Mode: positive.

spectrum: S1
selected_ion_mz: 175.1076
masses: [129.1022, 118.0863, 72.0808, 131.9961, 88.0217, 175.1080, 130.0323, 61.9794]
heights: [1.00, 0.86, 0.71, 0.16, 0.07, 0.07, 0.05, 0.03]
ann: ["C6H13N2O+", "C5H12NO2+", "C4H10N+", null, null, "precursor", null, null]
Call: Likely Gly-Val, CC(C)C(NC(=O)CN)C(=O)O or a close isomer (C7H14N2O3, [M+H]+). Estimated probability 0.79. Eluted at 4.7 min.
Ranked candidates for C7H14N2O3 [M+H]+: Gly-Val, CC(C)C(NC(=O)CN)C(=O)O (79%); none of these (21%)

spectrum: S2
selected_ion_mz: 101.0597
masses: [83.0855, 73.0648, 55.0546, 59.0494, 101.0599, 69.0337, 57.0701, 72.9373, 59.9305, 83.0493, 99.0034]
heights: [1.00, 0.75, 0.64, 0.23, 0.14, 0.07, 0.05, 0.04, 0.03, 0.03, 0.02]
ann: [null, "C4H9O+", "C4H7+", "C3H7O+", "precursor", "C4H5O+", "C4H9+", null, null, null, null]
Call: Ion C5H9O2+, likely [M+H]+ of C5H8O2; structure open. Estimated probability 0.99. Eluted at 4.9 min.
Ranked candidates for C5H8O2 [M+H]+: Methyl methacrylate, C=C(C)C(=O)OC (26%); Tiglic acid, CC=C(C)C(=O)O (5%); none of these (69%)

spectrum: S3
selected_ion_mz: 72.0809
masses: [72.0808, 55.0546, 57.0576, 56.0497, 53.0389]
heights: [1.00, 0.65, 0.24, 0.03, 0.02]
ann: ["precursor", "C4H7+", null, "C3H6N+", null]
Call: Composition C4H10N+; not identified further. May be an in-source fragment. Estimated probability 1.00. Eluted at 4.7 min.

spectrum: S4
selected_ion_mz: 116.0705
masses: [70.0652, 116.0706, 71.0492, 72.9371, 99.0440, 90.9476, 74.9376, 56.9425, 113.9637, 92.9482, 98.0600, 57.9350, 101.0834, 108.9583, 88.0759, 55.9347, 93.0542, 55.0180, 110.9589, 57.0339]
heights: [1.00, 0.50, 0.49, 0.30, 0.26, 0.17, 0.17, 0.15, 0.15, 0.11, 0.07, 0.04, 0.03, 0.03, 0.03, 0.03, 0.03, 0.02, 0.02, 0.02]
ann: ["C4H8N+ pyrrolinium (proline/pyrrolidine immonium)", "precursor", "C4H7O+", null, "C5H7O2+", null, null, null, null, null, "C5H8NO+", null, null, null, null, null, null, null, null, null]
Call: [M+H]+ of C5H9NO2, probably Proline, O=C(O)C1CCCN1. A better scan would help confirm this. Estimated probability 0.76. Eluted at 4.8 min.
Ranked candidates for C5H9NO2 [M+H]+: Proline, O=C(O)C1CCCN1 (76%); none of these (24%)

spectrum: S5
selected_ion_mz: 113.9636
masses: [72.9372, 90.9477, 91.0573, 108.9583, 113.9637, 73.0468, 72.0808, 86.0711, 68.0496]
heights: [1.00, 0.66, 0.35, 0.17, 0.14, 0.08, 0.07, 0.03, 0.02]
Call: Probably not a sample metabolite as such: iron adduct ion, FeC2H4NO+. Estimated probability 0.97. Eluted at 4.9 min.

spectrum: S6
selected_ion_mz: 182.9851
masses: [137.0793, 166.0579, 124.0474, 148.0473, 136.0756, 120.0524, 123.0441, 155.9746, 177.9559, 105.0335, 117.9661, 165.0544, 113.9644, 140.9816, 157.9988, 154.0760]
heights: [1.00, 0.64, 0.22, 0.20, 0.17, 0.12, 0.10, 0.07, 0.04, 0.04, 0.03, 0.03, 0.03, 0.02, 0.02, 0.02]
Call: Unknown. Eluted at 4.7 min.

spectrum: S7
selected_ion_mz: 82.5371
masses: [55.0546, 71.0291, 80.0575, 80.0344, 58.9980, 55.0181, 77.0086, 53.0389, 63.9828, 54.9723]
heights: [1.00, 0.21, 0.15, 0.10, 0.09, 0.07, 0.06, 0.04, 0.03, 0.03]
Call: No annotation. Eluted at 4.8 min.

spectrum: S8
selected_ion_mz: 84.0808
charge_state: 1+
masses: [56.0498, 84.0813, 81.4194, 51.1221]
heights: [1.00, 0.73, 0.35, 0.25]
ann: ["C3H6N+", "precursor", null, null]
Call: Composition C5H10N+; not identified further. A better scan would help confirm this. Estimated probability 0.98. Eluted at 4.8 min.
Ranked candidates for C5H9N [M+H]+: Pentanenitrile, CCCCC#N (20%); 2-methyl-1-pyrroline, CC1=NCCC1 (3%); 2-Methylbutyronitrile, CCC(C)C#N (3%); none of these (74%)

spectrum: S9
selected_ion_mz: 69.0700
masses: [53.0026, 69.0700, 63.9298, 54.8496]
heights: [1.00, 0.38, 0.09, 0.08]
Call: Tentative composition C5H9+. A better scan would help confirm this. Eluted at 4.8 min.

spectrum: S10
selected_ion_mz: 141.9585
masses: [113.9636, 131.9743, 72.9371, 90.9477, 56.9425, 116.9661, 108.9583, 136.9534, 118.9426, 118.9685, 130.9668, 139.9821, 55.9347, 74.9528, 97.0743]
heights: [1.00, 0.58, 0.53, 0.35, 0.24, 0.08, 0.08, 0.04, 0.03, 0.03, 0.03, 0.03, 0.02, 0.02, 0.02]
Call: Likely inorganic or metal-containing ion. Estimated probability 0.80. Eluted at 4.8 min.

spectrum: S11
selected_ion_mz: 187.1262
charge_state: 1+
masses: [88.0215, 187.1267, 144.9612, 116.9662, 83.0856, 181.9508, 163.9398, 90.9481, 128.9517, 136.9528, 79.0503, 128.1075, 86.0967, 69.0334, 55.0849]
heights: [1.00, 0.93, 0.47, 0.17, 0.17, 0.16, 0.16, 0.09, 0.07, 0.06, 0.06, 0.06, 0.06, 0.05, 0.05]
ann: ["C3H6NS+", "precursor", null, null, "C6H11+", null, null, null, null, null, null, null, "C5H12N+", null, null]
Call: [M+H]+ of C9H18N2S; best candidate, uncertain: 3-cyclohexyl-1,1-dimethylthiourea, CN(C)C(=S)NC1CCCCC1. A better scan would help confirm this. Estimated probability 0.69. Eluted at 4.7 min.
Ranked candidates for C9H18N2S [M+H]+: 3-cyclohexyl-1,1-dimethylthiourea, CN(C)C(=S)NC1CCCCC1 (69%); none of these (31%)

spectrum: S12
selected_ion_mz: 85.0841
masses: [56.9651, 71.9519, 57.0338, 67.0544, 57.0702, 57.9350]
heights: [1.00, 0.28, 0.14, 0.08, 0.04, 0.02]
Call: Composition C5H10N+; not identified further. The selected precursor is its M+1 isotope peak. Eluted at 4.6 min.

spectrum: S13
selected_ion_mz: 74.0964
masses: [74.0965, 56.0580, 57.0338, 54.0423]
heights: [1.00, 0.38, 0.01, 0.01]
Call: Composition C4H12N+; not identified further. Eluted at 4.7 min.

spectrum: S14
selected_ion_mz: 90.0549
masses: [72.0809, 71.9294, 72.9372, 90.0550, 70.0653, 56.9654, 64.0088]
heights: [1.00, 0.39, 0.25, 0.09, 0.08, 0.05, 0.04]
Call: Tentative composition C3H8NO2+. Some main peaks are unassigned, so the spectrum may be mixed. Eluted at 4.6 min.

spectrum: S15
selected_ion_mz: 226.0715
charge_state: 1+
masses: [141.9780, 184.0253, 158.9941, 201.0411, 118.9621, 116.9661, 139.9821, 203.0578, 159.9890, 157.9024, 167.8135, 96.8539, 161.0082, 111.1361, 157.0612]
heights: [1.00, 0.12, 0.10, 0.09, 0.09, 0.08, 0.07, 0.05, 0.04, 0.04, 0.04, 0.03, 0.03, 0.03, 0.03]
ann: ["C4NO5+", null, null, null, null, null, null, null, null, null, null, null, null, null, null]
Call: Tentative composition C10H12NO5+. A better scan would help confirm this. Estimated probability 0.67. Eluted at 4.8 min.

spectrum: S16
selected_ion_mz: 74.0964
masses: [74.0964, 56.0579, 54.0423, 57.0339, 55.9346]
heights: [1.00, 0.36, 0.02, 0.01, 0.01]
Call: Composition C4H12N+; not identified further. Eluted at 4.8 min.

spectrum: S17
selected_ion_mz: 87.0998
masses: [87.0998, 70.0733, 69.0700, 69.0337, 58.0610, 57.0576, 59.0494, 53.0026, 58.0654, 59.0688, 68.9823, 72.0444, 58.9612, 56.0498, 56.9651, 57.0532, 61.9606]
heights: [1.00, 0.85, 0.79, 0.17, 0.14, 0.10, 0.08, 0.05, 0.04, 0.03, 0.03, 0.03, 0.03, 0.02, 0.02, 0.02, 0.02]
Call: Composition C5H12N+; not identified further. The selected precursor is its M+1 isotope peak. Eluted at 4.7 min.

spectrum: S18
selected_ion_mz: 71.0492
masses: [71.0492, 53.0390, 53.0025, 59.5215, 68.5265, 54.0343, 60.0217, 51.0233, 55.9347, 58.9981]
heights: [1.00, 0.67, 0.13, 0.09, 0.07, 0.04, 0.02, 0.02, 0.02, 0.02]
ann: ["precursor", "C4H5+", null, null, null, null, null, null, null, null]
Call: Ion C4H7O+, likely [M+H]+ of C4H6O; structure open. A better scan would help confirm this. Estimated probability 0.81. Eluted at 4.7 min.
Ranked candidates for C4H6O [M+H]+: Methyl vinyl ketone, C=CC(C)=O (26%); Methacrolein, C=C(C)C=O (5%); none of these (69%)

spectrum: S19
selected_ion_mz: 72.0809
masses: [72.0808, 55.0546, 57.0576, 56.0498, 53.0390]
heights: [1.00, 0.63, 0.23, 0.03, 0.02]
ann: ["precursor", "C4H7+", null, "C3H6N+", null]
Call: Ion C4H10N+, likely [M+H]+ of C4H9N; structure open. Estimated probability 0.92. Eluted at 4.8 min.
Ranked candidates: Pyrrolidine, C1CCNC1 as [M+H]+ (38%); 1-amino-2-methylpropan-2-ol, CC(C)(O)CN as [M+H-H2O]+ (5%); none of these (57%)

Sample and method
Source: Homo sapiens
Method: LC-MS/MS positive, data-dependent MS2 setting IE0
Material: serum (reference material SRM 971)
Data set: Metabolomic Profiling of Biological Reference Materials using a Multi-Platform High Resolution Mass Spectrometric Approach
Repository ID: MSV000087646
